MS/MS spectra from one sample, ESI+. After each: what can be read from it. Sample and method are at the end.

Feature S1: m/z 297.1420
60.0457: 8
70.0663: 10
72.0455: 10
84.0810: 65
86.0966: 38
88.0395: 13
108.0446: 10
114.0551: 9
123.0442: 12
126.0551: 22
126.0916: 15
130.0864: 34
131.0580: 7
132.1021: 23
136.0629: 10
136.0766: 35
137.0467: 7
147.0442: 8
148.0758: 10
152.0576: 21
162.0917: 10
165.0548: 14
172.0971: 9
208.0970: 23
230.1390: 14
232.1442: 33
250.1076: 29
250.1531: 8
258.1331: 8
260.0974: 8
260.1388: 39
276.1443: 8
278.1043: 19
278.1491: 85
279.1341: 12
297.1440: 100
Fragments with one fitting formula: 114.0551 C5H8NO2+, 88.0395 C3H6NO2+, 86.0966 C5H12N+, 84.0810 C5H10N+. RT 24 s.

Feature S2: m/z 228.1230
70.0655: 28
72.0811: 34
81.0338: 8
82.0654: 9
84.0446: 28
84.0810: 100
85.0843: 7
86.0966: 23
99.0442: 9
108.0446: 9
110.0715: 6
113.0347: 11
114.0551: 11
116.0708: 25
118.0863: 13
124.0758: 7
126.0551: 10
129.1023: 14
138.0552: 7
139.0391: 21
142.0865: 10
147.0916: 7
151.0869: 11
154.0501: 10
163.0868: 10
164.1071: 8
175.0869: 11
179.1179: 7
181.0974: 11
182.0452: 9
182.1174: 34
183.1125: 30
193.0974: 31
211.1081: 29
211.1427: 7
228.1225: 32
Best ion formula, uncertain: C11H18NO4+. RT 25 s.
Assigned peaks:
228.1225 C11H18NO4+ precursor
182.1174 C10H16NO2+ (CH2O2 lost)
164.1071 C10H14NO+ (CH2O2 + H2O lost)
154.0501 C7H8NO3+ (C4H10O lost)
142.0865 C7H12NO2+ (C4H6O2 lost)
139.0391 C7H7O3+ (C4H11NO lost)
138.0552 C7H8NO2+ (C4H10O2 lost)
126.0551 C6H8NO2+ (C5H10O2 lost)
124.0758 C7H10NO+ (C4H8O3 lost)
118.0863 C5H12NO2+ (C6H6O2 lost)
116.0708 C5H10NO2+ (C6H8O2 lost)
114.0551 C5H8NO2+ (C6H10O2 lost)
108.0446 C6H6NO+ (C5H12O3 lost)
99.0442 C5H7O2+ (C6H11NO2 lost)
86.0966 C5H12N+ (C6H6O4 lost)
84.0810 C5H10N+ (C6H8O4 lost)
84.0446 C4H6NO+ (C7H12O3 lost)
82.0654 C5H8N+ (C6H10O4 lost)
81.0338 C5H5O+ (C6H13NO3 lost)
72.0811 C4H10N+ (C7H8O4 lost)
70.0655 C4H8N+ (C7H10O4 lost)

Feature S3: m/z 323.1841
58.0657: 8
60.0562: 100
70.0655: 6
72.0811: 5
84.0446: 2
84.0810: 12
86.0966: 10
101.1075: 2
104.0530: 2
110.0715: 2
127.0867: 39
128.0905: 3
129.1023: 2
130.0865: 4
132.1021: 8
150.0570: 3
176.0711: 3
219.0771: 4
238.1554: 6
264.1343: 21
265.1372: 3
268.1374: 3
Best ion formula, uncertain: C14H23N6O3+. RT 26 s.
Assigned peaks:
264.1343 C13H18N3O3+ (CH5N3 lost)
238.1554 C12H20N3O2+ (C2H3N3O lost)
132.1021 C6H14NO2+ (C8H9N5O lost)
127.0867 C6H11N2O+ (C8H12N4O2 lost)
86.0966 C5H12N+
84.0810 C5H10N+
72.0811 C4H10N+
70.0655 C4H8N+
58.0657 C3H8N+

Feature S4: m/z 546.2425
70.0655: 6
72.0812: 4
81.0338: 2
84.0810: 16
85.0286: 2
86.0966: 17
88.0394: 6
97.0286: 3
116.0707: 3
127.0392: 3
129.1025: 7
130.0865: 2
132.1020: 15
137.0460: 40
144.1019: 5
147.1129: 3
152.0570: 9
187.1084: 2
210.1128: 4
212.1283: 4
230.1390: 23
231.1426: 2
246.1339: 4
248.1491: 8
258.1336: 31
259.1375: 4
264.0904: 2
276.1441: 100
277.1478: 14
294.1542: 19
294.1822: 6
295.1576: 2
Best ion formula, uncertain: C22H36N5O11+. The call may need more than this one scan. RT 26 s.
Assigned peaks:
294.1822 C15H24N3O3+
294.1542 C12H24NO7+
248.1491 C11H22NO5+
212.1283 C11H18NO3+
210.1128 C11H16NO3+
152.0570 C5H6N5O+
144.1019 C7H14NO2+
137.0460 C5H5N4O+
132.1020 C6H14NO2+
129.1025 C6H13N2O+
88.0394 C3H6NO2+
86.0966 C5H12N+
84.0810 C5H10N+
70.0655 C4H8N+
Candidates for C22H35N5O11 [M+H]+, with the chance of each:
0.12 CC(C)C(NC(=O)C(N)CC(=O)O)C(=O)N1CCCC1C(=O)NC(CO)C(=O)NC(CCC(=O)O)C(=O)O (in silico)
0.88 something else

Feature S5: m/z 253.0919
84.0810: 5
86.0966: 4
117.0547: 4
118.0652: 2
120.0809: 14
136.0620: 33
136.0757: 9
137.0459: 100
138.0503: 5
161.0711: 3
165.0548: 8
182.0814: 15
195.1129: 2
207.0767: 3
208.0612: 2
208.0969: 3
[M+H]+ of C10H12N4O4, probably Deoxyinosine, O=c1[nH]cnc2c1ncn2C1CC(O)C(CO)O1. Class: Purine nucleosides. RT 27 s.
Assigned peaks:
182.0814 C9H12NO3+ (CHN3O lost)
137.0459 C5H5N4O+ (*n1cnc2c(=O)[nH]cnc21)
136.0757 C8H10NO+ (C2H3N3O3 lost)
117.0547 C5H9O3+ (*C1CC(O)C(CO)O1)
84.0810 C5H10N+ (C5H3N3O4 lost)
Candidates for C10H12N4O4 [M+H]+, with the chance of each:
0.73 Deoxyinosine, O=c1[nH]cnc2c1ncn2C1CC(O)C(CO)O1
0.27 something else

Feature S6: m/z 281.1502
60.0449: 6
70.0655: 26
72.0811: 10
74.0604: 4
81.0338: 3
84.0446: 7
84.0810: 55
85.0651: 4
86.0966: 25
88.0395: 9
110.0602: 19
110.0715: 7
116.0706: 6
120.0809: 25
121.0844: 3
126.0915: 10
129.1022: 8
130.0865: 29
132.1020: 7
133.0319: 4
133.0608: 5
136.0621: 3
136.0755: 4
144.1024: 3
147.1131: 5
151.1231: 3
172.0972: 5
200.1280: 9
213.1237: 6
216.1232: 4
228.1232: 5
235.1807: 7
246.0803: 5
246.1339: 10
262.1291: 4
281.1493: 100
Best ion formula, uncertain: C14H21N2O4+. A better scan would help confirm this. RT 27 s.
Assigned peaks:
281.1493 C14H21N2O4+ precursor
228.1232 C11H18NO4+ (C3H3N lost)
216.1232 C10H18NO4+ (C4H3N lost)
213.1237 C10H17N2O3+ (C4H4O lost)
200.1280 C10H18NO3+ (C4H3NO lost)
172.0972 C8H14NO3+ (C6H7NO lost)
151.1231 C9H15N2+ (C5H6O4 lost)
147.1131 C6H15N2O2+ (C8H6O2 lost)
144.1024 C7H14NO2+ (C7H7NO2 lost)
136.0755 C8H10NO+ (C6H11NO3 lost)
133.0608 C4H9N2O3+ (C10H12O lost)
132.1020 C6H14NO2+ (C8H7NO2 lost)
130.0865 C6H12NO2+ (C8H9NO2 lost)
129.1022 C6H13N2O+ (C8H8O3 lost)
126.0915 C7H12NO+ (C7H9NO3 lost)
116.0706 C5H10NO2+ (C9H11NO2 lost)
110.0602 C6H8NO+ (C8H13NO3 lost)
88.0395 C3H6NO2+ (C11H15NO2 lost)
86.0966 C5H12N+ (C9H9NO4 lost)
85.0651 C5H9O+ (C9H12N2O3 lost)
84.0810 C5H10N+ (C9H11NO4 lost)
84.0446 C4H6NO+ (C10H15NO3 lost)
81.0338 C5H5O+
74.0604 C3H8NO+
72.0811 C4H10N+
70.0655 C4H8N+
60.0449 C2H6NO+

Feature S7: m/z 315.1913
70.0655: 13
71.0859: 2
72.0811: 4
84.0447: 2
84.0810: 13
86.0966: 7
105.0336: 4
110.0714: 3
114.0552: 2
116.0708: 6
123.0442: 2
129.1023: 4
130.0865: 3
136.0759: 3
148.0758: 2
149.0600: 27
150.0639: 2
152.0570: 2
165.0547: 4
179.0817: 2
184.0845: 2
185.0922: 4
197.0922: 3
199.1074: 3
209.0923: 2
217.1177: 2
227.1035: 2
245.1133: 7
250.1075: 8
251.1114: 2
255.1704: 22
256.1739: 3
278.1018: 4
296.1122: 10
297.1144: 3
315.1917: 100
Candidate ion formulas, none certain: C15H27N2O5+ 0.21. Neutral losses: C2H4O2 to 255.1704. Fragments with one fitting formula: 116.0708 C5H10NO2+, 114.0552 C5H8NO2+, 86.0966 C5H12N+, 84.0810 C5H10N+, 84.0447 C4H6NO+, 72.0811 C4H10N+, 71.0859 C5H11+, 70.0655 C4H8N+. RT 28 s.

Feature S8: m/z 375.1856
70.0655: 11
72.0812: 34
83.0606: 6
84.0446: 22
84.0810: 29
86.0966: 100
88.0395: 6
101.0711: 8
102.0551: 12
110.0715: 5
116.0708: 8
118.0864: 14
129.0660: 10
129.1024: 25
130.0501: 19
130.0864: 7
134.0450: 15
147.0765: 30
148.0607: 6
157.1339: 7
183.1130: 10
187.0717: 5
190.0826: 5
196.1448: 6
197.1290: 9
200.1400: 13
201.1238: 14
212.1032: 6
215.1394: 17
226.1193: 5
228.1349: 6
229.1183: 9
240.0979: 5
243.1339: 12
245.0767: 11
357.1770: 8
[M+H]+ of C15H26N4O7; a weak lead is Leu-Asp-Gln, CC(C)CC(N)C(=O)NC(CC(=O)O)C(=O)NC(CCC(N)=O)C(=O)O or something close to it. Class: Polypeptides. RT 29 s.
Assigned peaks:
357.1770 C15H25N4O6+ (H2O lost)
245.0767 C9H13N2O6+ (C6H14N2O lost)
243.1339 C11H19N2O4+ (C4H8N2O3 lost)
240.0979 C10H14N3O4+ (C5H13NO3 lost)
229.1183 C10H17N2O4+ (C5H10N2O3 lost)
228.1349 C10H18N3O3+ (C5H9NO4 lost)
226.1193 C10H16N3O3+ (C5H11NO4 lost)
215.1394 C10H19N2O3+ (C5H8N2O4 lost)
212.1032 C9H14N3O3+ (C6H13NO4 lost)
201.1238 C9H17N2O3+ (C6H10N2O4 lost)
200.1400 C9H18N3O2+ (C6H9NO5 lost)
197.1290 C10H17N2O2+ (C5H10N2O5 lost)
196.1448 C10H18N3O+ (C5H9NO6 lost)
190.0826 C6H12N3O4+ (C9H15NO3 lost)
187.0717 C7H11N2O4+ (C8H16N2O3 lost)
183.1130 C9H15N2O2+ (C6H12N2O5 lost)
157.1339 C8H17N2O+
148.0607 C5H10NO4+
147.0765 C5H11N2O3+
134.0450 C4H8NO4+
130.0864 C6H12NO2+
130.0501 C5H8NO3+
129.1024 C6H13N2O+
129.0660 C5H9N2O2+
118.0864 C5H12NO2+
116.0708 C5H10NO2+
110.0715 C5H8N3+
102.0551 C4H8NO2+
101.0711 C4H9N2O+
88.0395 C3H6NO2+
86.0966 C5H12N+
84.0810 C5H10N+
84.0446 C4H6NO+
83.0606 C4H7N2+
72.0812 C4H10N+
70.0655 C4H8N+
Candidates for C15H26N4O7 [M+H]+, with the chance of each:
0.16 Leu-Asp-Gln, CC(C)CC(N)C(=O)NC(CC(=O)O)C(=O)NC(CCC(N)=O)C(=O)O
0.84 something else

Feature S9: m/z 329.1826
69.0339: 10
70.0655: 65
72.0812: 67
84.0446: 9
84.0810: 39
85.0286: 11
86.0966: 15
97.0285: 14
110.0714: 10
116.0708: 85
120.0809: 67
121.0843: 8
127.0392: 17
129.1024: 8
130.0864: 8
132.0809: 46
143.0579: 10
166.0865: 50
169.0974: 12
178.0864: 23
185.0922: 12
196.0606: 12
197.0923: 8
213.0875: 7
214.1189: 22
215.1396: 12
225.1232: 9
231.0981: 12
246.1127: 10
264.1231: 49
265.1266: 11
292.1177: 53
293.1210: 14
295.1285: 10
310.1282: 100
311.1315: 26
Ion formula C14H25N4O5+; adduct and structure open. RT 29 s.
Assigned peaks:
231.0981 C9H15N2O5+ (C5H10N2 lost)
225.1232 C11H17N2O3+ (C3H8N2O2 lost)
215.1396 C10H19N2O3+ (C4H6N2O2 lost)
214.1189 C9H16N3O3+ (C5H9NO2 lost)
213.0875 C9H13N2O4+ (C5H12N2O lost)
197.0923 C9H13N2O3+ (C5H12N2O2 lost)
196.0606 C9H10NO4+ (C5H15N3O lost)
185.0922 C8H13N2O3+ (C6H12N2O2 lost)
178.0864 C10H12NO2+ (C4H13N3O3 lost)
169.0974 C8H13N2O2+ (C6H12N2O3 lost)
166.0865 C9H12NO2+ (C5H13N3O3 lost)
132.0809 C9H10N+ (C5H15N3O5 lost)
130.0864 C6H12NO2+ (C8H13N3O3 lost)
129.1024 C6H13N2O+
127.0392 C6H7O3+
116.0708 C5H10NO2+
110.0714 C5H8N3+
97.0285 C5H5O2+
86.0966 C5H12N+
85.0286 C4H5O2+
84.0810 C5H10N+
84.0446 C4H6NO+
72.0812 C4H10N+
70.0655 C4H8N+
69.0339 C4H5O+

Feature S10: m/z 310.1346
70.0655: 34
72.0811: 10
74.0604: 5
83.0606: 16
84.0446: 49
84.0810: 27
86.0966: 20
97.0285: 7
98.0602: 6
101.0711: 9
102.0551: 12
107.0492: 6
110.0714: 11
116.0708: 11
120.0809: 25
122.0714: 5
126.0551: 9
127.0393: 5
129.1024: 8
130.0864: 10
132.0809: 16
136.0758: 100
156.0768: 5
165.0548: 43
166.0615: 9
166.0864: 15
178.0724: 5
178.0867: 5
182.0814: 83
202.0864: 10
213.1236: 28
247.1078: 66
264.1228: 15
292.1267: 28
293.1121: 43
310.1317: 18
Fragments with one fitting formula: 132.0809 C9H10N+, 102.0551 C4H8NO2+, 101.0711 C4H9N2O+, 86.0966 C5H12N+, 84.0810 C5H10N+, 84.0446 C4H6NO+, 83.0606 C4H7N2+, 74.0604 C3H8NO+, 72.0811 C4H10N+, 70.0655 C4H8N+. RT 30 s.

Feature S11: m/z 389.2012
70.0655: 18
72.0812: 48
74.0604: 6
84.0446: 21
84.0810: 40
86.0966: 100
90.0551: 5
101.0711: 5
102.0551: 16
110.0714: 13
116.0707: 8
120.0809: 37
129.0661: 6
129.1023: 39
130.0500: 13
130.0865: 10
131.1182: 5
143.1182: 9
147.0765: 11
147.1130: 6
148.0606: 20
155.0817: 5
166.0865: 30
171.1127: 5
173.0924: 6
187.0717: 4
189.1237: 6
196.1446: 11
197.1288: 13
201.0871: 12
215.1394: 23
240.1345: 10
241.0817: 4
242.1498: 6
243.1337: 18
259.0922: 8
Candidate ion formulas, none certain: C16H29N4O7+ 0.11. Fragments with one fitting formula: 147.0765 C5H11N2O3+, 130.0500 C5H8NO3+, 116.0707 C5H10NO2+, 102.0551 C4H8NO2+, 86.0966 C5H12N+, 84.0810 C5H10N+, 84.0446 C4H6NO+, 74.0604 C3H8NO+, 72.0812 C4H10N+, 70.0655 C4H8N+. RT 30 s.

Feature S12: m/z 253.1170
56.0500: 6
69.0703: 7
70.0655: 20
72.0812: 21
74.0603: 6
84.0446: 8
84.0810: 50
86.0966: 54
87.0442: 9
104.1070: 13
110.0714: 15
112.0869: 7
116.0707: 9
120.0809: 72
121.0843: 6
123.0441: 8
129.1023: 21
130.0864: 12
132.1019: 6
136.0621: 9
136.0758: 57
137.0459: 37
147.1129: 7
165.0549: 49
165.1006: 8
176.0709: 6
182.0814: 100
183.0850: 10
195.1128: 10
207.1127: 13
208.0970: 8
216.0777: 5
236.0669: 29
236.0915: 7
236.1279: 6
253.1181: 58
[M+H]+ of C12H16N2O4; a weak lead is H-Phe-Ser-OH, NC(Cc1ccccc1)C(=O)NC(CO)C(=O)O or something close to it. Class: Carboxylic acids and derivatives. RT 31 s.
Assigned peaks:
253.1181 C12H17N2O4+ precursor
236.0915 C12H14NO4+ (NH3 lost)
208.0970 C11H14NO3+ (CH3NO lost)
207.1127 C11H15N2O2+ (CH2O2 lost)
195.1128 C10H15N2O2+ (C2H2O2 lost)
182.0814 C9H12NO3+ (C3H5NO lost)
176.0709 C10H10NO2+ (C2H7NO2 lost)
165.0549 C9H9O3+ (C3H8N2O lost)
136.0758 C8H10NO+ (C4H7NO3 lost)
132.1019 C6H14NO2+ (C6H3NO2 lost)
130.0864 C6H12NO2+ (C6H5NO2 lost)
129.1023 C6H13N2O+ (C6H4O3 lost)
123.0441 C7H7O2+ (C5H10N2O2 lost)
116.0707 C5H10NO2+ (C7H7NO2 lost)
87.0442 C4H7O2+ (C8H10N2O2 lost)
86.0966 C5H12N+ (C7H5NO4 lost)
84.0810 C5H10N+ (C7H7NO4 lost)
84.0446 C4H6NO+ (C8H11NO3 lost)
74.0603 C3H8NO+ (C9H9NO3 lost)
72.0812 C4H10N+ (C8H7NO4 lost)
70.0655 C4H8N+ (C8H9NO4 lost)
69.0703 C5H9+ (C7H8N2O4 lost)
56.0500 C3H6N+ (C9H11NO4 lost)
Candidates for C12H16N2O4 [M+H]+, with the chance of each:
0.40 H-Phe-Ser-OH, NC(Cc1ccccc1)C(=O)NC(CO)C(=O)O
0.07 CC(N)C(=O)NC(Cc1ccc(O)cc1)C(=O)O
0.53 something else

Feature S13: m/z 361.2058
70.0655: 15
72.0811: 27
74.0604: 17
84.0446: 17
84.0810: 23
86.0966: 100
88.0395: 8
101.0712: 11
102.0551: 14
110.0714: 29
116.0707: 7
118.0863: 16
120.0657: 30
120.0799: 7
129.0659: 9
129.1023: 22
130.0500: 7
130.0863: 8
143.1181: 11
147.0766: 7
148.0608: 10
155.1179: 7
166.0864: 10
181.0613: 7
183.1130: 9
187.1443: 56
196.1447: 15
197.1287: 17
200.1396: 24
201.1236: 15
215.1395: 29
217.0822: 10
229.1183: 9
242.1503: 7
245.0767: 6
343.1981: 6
[M+H]+ of C15H28N4O6; a weak lead is Leu-Gln-Thr, CC(C)CC(N)C(=O)NC(CCC(N)=O)C(=O)NC(C(=O)O)C(C)O or something close to it. RT 32 s.
Assigned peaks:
343.1981 C15H27N4O5+ (H2O lost)
245.0767 C9H13N2O6+ (C6H16N2 lost)
242.1503 C11H20N3O3+ (C4H9NO3 lost)
229.1183 C10H17N2O4+ (C5H12N2O2 lost)
217.0822 C8H13N2O5+ (C7H16N2O lost)
215.1395 C10H19N2O3+ (C5H10N2O3 lost)
201.1236 C9H17N2O3+ (C6H12N2O3 lost)
200.1396 C9H18N3O2+ (C6H11NO4 lost)
197.1287 C10H17N2O2+ (C5H12N2O4 lost)
196.1447 C10H18N3O+ (C5H11NO5 lost)
187.1443 C9H19N2O2+ (C6H10N2O4 lost)
183.1130 C9H15N2O2+ (C6H14N2O4 lost)
181.0613 C8H9N2O3+ (C7H20N2O3 lost)
166.0864 C9H12NO2+ (C6H17N3O4 lost)
155.1179 C8H15N2O+
148.0608 C5H10NO4+
147.0766 C5H11N2O3+
143.1181 C7H15N2O+
130.0863 C6H12NO2+
130.0500 C5H8NO3+
129.1023 C6H13N2O+
129.0659 C5H9N2O2+
118.0863 C5H12NO2+
116.0707 C5H10NO2+
110.0714 C5H8N3+
102.0551 C4H8NO2+
101.0712 C4H9N2O+
88.0395 C3H6NO2+
86.0966 C5H12N+
84.0810 C5H10N+
84.0446 C4H6NO+
74.0604 C3H8NO+
72.0811 C4H10N+
70.0655 C4H8N+
Candidates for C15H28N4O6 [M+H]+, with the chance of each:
0.33 Leu-Gln-Thr, CC(C)CC(N)C(=O)NC(CCC(N)=O)C(=O)NC(C(=O)O)C(C)O
0.05 Leu-Thr-Gln, CC(C)CC(N)C(=O)NC(C(=O)NC(CCC(N)=O)C(=O)O)C(C)O
0.05 Ile-Gln-Thr, CCC(C)C(N)C(=O)NC(CCC(N)=O)C(=O)NC(C(=O)O)C(C)O
0.57 something else

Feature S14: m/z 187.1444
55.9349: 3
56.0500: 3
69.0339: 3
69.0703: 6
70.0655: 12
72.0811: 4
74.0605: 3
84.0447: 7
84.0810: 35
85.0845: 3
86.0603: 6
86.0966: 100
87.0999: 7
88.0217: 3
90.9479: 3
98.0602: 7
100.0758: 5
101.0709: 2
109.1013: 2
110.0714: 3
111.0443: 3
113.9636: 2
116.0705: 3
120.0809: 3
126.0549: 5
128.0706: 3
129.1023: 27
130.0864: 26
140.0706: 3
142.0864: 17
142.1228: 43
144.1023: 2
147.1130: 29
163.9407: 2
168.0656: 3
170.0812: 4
Best ion formula, uncertain: C9H19N2O2+. Possibly formed in the source. RT 32 s.
Assigned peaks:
147.1130 C6H15N2O2+ (C3H4 lost)
142.1228 C8H16NO+ (CH3NO lost)
142.0864 C7H12NO2+ (C2H7N lost)
130.0864 C6H12NO2+ (C3H7N lost)
129.1023 C6H13N2O+ (C3H6O lost)
100.0758 C5H10NO+ (C4H9NO lost)
98.0602 C5H8NO+ (C4H11NO lost)
86.0966 C5H12N+ (C4H7NO2 lost)
86.0603 C4H8NO+ (C5H11NO lost)
84.0810 C5H10N+ (C4H9NO2 lost)
84.0447 C4H6NO+ (C5H13NO lost)
72.0811 C4H10N+ (C5H9NO2 lost)
70.0655 C4H8N+ (C5H11NO2 lost)
69.0703 C5H9+ (C4H10N2O2 lost)

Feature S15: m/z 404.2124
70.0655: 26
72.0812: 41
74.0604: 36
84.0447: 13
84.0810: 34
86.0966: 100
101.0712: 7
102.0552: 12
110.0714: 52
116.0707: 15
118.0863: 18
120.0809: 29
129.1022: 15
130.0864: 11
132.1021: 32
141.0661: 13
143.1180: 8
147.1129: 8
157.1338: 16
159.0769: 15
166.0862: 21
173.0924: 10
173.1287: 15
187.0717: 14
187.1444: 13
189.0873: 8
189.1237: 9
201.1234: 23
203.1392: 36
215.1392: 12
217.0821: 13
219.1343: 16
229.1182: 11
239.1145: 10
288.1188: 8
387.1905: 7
Fragments with one fitting formula: 147.1129 C6H15N2O2+, 118.0863 C5H12NO2+, 116.0707 C5H10NO2+, 102.0552 C4H8NO2+, 101.0712 C4H9N2O+, 86.0966 C5H12N+, 84.0810 C5H10N+, 84.0447 C4H6NO+, 74.0604 C3H8NO+, 72.0812 C4H10N+, 70.0655 C4H8N+. RT 33 s.

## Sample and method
Species: Mus musculus
Mass spectrometer: QExactive
Study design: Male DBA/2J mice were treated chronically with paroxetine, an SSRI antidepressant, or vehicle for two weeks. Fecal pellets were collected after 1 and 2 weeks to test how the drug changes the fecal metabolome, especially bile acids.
Strain: DBA/2J
Material: feces
Time: 1 week
Study: Mouse Paroxetine administration
